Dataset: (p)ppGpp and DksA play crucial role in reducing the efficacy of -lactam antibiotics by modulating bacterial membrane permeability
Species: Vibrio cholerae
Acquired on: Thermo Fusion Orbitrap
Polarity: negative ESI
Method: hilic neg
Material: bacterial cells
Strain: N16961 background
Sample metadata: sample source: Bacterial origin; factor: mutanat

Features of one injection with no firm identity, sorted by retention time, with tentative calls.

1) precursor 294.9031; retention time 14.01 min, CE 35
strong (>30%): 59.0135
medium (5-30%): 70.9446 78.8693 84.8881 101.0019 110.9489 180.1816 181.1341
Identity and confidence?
Probably not a sample metabolite as such: salt cluster ion, C4H6O8ClK2-. A better scan would help confirm this. Confidence 0.94.

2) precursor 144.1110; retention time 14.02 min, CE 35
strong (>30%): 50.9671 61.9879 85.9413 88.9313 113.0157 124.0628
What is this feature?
Tentative composition C8H15O2-. The selected precursor is its M+1 isotope peak.

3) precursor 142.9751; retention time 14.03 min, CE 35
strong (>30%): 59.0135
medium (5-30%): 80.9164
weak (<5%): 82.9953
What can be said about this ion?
Tentative composition C2H4ClO5-. Another ion of the same compound would help confirm this. Confidence 0.82. The spectrum may be mixed.

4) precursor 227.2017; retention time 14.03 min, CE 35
strong (>30%): 59.0135 [C2H3O2-] 227.2013 [C14H27O2- (precursor)]
medium (5-30%): 166.9832
weak (<5%): 83.9841
Annotation?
Ion C14H27O2-, likely [M-H]- of C14H28O2; structure open. Confidence 0.84. The spectrum may be mixed.
Candidates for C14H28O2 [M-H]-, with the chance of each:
  Dodecyl acetate, CCCCCCCCCCCCOC(C)=O, p=25%
  none of these, p=75%

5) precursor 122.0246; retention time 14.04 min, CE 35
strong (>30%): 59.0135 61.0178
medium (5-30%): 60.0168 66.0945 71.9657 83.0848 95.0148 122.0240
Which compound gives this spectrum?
Ion formula C6H4NO2-; adduct and structure open. A better scan would help confirm this.

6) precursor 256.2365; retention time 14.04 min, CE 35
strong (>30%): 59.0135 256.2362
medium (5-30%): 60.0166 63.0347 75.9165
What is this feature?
Ion formula C16H31O2-; adduct and structure open. The selected precursor is its M+1 isotope peak. Confidence 0.98.

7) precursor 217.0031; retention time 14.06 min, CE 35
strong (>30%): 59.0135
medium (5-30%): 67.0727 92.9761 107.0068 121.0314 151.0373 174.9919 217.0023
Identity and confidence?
Candidate ion formulas, none certain: C4H11O6P2- 0.08. Precursor loses C2H2O to 174.9919.

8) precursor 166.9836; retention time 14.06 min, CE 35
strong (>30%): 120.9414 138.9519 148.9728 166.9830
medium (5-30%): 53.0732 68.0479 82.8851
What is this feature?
Reads as inorganic or metal-containing ion. A better scan would help confirm this. Confidence 0.78.

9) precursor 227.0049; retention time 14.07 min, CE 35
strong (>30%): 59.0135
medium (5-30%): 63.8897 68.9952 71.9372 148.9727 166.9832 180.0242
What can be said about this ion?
Precursor loses C2H4O2 to 166.9832.

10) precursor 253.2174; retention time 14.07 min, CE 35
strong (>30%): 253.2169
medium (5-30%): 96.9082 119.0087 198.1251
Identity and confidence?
Tentative composition C16H29O2-.

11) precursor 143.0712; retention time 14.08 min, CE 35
strong (>30%): 59.0135 [C2H3O2- loss of C5H8O]
weak (<5%): 54.0471 79.9875 88.9708 137.0012
What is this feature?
Ion C7H11O3-, likely [M-H]- of C7H12O3; structure open. A better scan would help confirm this. Confidence 0.79. The spectrum may be mixed.

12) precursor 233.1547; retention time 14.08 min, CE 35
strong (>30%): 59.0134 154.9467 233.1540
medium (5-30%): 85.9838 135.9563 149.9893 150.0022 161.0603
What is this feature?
Tentative composition C15H21O2-. A better scan would help confirm this.

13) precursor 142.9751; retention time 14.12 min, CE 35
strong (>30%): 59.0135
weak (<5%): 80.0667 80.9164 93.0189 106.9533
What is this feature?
Tentative composition C2H4ClO5-. Another ion of the same compound would help confirm this. Confidence 0.76. The spectrum may be mixed.

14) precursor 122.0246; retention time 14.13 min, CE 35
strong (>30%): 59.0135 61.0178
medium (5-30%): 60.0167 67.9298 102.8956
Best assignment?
Tentative composition C6H4NO2-.

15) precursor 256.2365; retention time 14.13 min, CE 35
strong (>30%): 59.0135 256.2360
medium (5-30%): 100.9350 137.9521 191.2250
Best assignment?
Ion C16H31O2-, likely [M-H]- of C16H32O2; structure open. Class: Fatty Acyls. The selected precursor is its M+1 isotope peak. Confidence 0.88.

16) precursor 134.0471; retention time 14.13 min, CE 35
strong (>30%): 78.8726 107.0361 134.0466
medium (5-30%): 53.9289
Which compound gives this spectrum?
Tentative composition C5H4N5-.

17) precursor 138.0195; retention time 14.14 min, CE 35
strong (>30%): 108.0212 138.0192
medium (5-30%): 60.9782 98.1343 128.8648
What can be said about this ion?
Ion C6H4NO3-, likely [M-H]- of C6H5NO3; structure open.

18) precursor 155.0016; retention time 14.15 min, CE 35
strong (>30%): 59.0135 [C2H3O2- loss of CH4O3S]
weak (<5%): 76.9695 94.9801
What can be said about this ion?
Tentative composition C3H7O5S-. The call may need more than this one scan. Confidence 0.80.
Candidates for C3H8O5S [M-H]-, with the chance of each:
  LLQ, O=S(=O)(O)CC(O)CO, p=45%
  2,2-dihydroxypropane-1-sulfonic acid, CC(O)(O)CS(=O)(=O)O, p=3%
  none of these, p=52%

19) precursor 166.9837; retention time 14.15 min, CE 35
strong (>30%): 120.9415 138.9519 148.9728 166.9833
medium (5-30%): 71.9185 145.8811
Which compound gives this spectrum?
Reads as inorganic or metal-containing ion. Confidence 0.65.
